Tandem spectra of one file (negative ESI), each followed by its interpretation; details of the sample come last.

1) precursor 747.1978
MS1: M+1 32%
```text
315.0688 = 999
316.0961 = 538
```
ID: Tentative formulas, best first: C25H40N4O20P- 0.26. Eluted at 31.0 min. Energy setting: 35.

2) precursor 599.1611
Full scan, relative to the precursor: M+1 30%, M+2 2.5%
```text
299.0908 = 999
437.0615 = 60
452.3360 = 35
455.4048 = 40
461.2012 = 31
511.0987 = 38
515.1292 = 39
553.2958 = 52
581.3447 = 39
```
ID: Ion formula C26H31O16-; adduct and structure open. This scan alone may not settle the call. Eluted at 30.1 min. Energy setting: 35.

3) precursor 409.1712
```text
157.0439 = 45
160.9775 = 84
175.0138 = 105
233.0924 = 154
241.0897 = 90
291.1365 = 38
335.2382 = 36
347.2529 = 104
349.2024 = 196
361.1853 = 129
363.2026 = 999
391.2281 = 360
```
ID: Tentative composition C17H29O11-. This scan alone may not settle the call. Some main peaks are unassigned, so the spectrum may be mixed. The spectrum may be mixed. Eluted at 29.6 min. Energy setting: 35.

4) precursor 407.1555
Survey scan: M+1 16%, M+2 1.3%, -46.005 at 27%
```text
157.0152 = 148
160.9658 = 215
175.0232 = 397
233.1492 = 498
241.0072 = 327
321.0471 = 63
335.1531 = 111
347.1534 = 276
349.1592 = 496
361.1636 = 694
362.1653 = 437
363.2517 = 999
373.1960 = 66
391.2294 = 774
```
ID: Tentative composition C17H27O11-. This scan alone may not settle the call. Some main peaks are unassigned, so the spectrum may be mixed. Eluted at 29.9 min. Energy setting: 35.

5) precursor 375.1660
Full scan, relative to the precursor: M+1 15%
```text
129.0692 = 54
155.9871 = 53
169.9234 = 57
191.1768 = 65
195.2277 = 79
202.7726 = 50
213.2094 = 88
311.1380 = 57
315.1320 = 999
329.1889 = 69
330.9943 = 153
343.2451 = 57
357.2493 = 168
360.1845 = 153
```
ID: Tentative composition C17H27O9-. This scan alone may not settle the call. Some main peaks are unassigned, so the spectrum may be mixed. Eluted at 31.0 min. Energy setting: 35.

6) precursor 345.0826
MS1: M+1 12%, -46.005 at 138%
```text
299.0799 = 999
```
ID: Tentative composition C14H17O10-. Another ion of the same compound would help confirm this. Eluted at 30.0 min. Energy setting: 35.

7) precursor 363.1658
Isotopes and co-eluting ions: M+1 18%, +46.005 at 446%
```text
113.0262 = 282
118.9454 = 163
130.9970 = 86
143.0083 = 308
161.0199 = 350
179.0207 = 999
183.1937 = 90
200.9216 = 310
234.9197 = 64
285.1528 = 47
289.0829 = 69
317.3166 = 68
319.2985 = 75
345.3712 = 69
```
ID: Tentative composition C16H27O9-. Another ion of the same compound would help confirm this. Some main peaks are unassigned, so the spectrum may be mixed. Eluted at 30.3 min. Energy setting: 35.

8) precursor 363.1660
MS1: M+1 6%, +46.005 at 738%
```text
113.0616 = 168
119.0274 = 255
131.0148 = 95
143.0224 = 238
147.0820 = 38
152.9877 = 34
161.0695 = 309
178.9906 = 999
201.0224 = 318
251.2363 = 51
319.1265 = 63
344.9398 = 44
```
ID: Tentative composition C16H27O9-. Another ion of the same compound would help confirm this. Some main peaks are unassigned, so the spectrum may be mixed. Eluted at 30.8 min. Energy setting: 35.

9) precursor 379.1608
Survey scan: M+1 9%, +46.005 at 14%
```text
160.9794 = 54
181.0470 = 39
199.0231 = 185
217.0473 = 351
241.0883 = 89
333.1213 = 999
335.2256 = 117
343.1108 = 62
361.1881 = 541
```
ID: Ion formula C16H27O10-; adduct and structure open. This scan alone may not settle the call. Eluted at 30.2 min. Energy setting: 35.

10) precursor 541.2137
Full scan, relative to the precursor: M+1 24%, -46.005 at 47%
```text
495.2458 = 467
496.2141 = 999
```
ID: Tentative composition C22H37O15-. This scan alone may not settle the call. (p = 0.80). Eluted at 30.9 min. Energy setting: 35.
Assigned peaks: m/z 496.2141 C21H36O13-•

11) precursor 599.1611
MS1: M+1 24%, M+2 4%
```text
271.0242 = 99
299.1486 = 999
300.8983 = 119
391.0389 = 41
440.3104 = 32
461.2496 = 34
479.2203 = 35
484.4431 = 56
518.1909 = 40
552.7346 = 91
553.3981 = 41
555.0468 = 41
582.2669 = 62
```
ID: Tentative composition C26H31O16-. Eluted at 29.5 min. Energy setting: 35.

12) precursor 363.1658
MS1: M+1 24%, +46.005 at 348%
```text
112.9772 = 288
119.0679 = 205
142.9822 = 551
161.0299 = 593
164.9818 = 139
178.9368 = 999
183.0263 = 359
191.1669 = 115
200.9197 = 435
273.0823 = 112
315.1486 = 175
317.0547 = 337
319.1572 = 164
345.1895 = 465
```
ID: Tentative composition C16H27O9-. Another ion of the same compound would help confirm this. Some main peaks are unassigned, so the spectrum may be mixed. Eluted at 29.4 min. Energy setting: 35.

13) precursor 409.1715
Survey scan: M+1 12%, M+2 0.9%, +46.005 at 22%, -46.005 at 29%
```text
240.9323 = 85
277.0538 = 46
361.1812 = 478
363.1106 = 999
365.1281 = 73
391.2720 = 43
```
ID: Tentative composition C17H29O11-. This scan alone may not settle the call. Some main peaks are unassigned, so the spectrum may be mixed. Eluted at 30.2 min. Energy setting: 35.

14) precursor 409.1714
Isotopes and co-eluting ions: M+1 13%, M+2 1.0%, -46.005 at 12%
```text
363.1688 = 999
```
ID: Tentative composition C17H29O11-. This scan alone may not settle the call. Eluted at 30.8 min. Energy setting: 35.

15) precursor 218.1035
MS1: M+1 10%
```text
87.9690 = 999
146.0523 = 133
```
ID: Tentative composition C9H16NO5-. Some main peaks are unassigned, so the spectrum may be mixed. Eluted at 30.8 min. Energy setting: 35.

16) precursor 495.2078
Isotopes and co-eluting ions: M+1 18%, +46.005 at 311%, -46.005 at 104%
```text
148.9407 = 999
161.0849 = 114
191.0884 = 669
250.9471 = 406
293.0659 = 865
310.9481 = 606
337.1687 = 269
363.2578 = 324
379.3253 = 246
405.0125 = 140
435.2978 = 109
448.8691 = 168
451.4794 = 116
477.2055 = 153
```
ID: Tentative composition C21H35O13-. Another ion of the same compound would help confirm this. Some main peaks are unassigned, so the spectrum may be mixed. Eluted at 30.0 min. Energy setting: 35.

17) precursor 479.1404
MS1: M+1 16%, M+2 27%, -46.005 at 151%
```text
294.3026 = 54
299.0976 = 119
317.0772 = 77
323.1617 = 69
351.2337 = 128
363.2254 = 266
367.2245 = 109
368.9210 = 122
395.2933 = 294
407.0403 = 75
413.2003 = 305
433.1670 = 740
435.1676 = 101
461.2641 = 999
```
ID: Tentative composition C19H27O14-. Another ion of the same compound would help confirm this. Some main peaks are unassigned, so the spectrum may be mixed. Eluted at 29.6 min. Energy setting: 35.

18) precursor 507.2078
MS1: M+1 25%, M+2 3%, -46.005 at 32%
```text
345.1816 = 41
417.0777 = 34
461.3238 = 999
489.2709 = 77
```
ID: Tentative composition C22H35O13-. This scan alone may not settle the call. Some main peaks are unassigned, so the spectrum may be mixed. Eluted at 31.2 min. Energy setting: 35.

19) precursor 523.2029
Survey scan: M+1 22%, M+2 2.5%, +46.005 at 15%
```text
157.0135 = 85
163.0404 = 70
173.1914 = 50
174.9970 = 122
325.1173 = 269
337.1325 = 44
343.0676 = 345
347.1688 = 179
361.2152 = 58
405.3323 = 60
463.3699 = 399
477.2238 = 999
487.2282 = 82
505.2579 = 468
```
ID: Tentative composition C22H35O14-. This scan alone may not settle the call. Some main peaks are unassigned, so the spectrum may be mixed. Eluted at 31.6 min. Energy setting: 35.

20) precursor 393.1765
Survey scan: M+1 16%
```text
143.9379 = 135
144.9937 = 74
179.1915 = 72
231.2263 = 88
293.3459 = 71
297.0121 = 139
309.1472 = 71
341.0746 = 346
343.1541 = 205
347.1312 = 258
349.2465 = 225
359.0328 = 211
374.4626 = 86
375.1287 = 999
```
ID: Tentative composition C17H29O10-. Another ion of the same compound would help confirm this. Some main peaks are unassigned, so the spectrum may be mixed. Eluted at 31.6 min. Energy setting: 35.

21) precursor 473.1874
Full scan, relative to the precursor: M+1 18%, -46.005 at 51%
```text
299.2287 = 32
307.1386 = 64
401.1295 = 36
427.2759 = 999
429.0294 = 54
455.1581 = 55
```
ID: Tentative composition C18H33O14-. Another ion of the same compound would help confirm this. Some main peaks are unassigned, so the spectrum may be mixed. Eluted at 29.8 min. Energy setting: 35.

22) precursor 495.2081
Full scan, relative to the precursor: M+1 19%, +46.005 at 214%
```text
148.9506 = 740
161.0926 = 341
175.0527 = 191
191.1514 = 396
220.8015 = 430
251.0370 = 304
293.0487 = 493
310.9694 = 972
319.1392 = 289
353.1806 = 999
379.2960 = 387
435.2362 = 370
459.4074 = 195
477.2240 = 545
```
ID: Tentative composition C21H35O13-. Another ion of the same compound would help confirm this. Some main peaks are unassigned, so the spectrum may be mixed. Eluted at 30.8 min. Energy setting: 35.

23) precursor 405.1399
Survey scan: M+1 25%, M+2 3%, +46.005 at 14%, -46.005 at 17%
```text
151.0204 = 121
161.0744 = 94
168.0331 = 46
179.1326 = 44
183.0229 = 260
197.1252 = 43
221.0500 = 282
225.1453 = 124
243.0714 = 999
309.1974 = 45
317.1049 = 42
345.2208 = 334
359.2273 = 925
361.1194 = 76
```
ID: Tentative composition C17H25O11-. This scan alone may not settle the call. Some main peaks are unassigned, so the spectrum may be mixed. Eluted at 29.5 min. Energy setting: 35.

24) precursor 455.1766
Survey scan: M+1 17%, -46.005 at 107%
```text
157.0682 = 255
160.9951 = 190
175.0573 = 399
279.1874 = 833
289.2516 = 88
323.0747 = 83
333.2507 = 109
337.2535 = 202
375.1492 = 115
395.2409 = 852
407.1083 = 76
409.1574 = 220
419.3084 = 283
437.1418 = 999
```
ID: Tentative composition C18H31O13-. This scan alone may not settle the call. Some main peaks are unassigned, so the spectrum may be mixed. Eluted at 29.7 min. Energy setting: 35.

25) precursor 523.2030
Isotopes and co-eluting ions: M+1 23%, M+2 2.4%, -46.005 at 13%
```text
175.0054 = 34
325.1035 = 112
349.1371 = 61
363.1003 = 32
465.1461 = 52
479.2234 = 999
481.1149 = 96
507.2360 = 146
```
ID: Tentative composition C22H35O14-. This scan alone may not settle the call. Some main peaks are unassigned, so the spectrum may be mixed. Eluted at 31.3 min. Energy setting: 35.

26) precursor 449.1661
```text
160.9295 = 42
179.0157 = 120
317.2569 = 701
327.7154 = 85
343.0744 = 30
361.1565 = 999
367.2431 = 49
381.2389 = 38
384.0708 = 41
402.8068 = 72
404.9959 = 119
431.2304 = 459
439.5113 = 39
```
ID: Tentative composition C19H29O12-. This scan alone may not settle the call. Some main peaks are unassigned, so the spectrum may be mixed. The spectrum may be mixed. Eluted at 29.9 min. Energy setting: 35.

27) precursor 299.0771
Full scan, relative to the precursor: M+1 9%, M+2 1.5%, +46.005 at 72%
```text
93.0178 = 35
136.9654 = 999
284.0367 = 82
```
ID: Tentative composition C13H15O8-. This scan alone may not settle the call. Some main peaks are unassigned, so the spectrum may be mixed. Eluted at 30.0 min. Energy setting: 35.

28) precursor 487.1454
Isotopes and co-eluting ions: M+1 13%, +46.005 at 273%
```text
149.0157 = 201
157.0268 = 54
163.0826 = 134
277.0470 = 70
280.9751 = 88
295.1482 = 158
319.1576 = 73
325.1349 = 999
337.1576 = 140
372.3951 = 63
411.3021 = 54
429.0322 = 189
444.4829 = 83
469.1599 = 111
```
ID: Tentative composition C21H27O13-. This scan alone may not settle the call. Eluted at 31.5 min. Energy setting: 35.

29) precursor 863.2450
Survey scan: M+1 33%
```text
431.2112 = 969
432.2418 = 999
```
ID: Tentative composition C36H47O24-. This scan alone may not settle the call. Eluted at 30.7 min. Energy setting: 35.

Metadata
Listed for the study as a whole: Petroselinum crispum, blank sample
Acquired on: LTQ-FT (Thermo Fisher Scientific)
This injection: cultivar: Paramount; organism: Petroselinum crispum; tissue: shoot; treatment: greenhouse grown
Project: LC-MS analysis of parsley
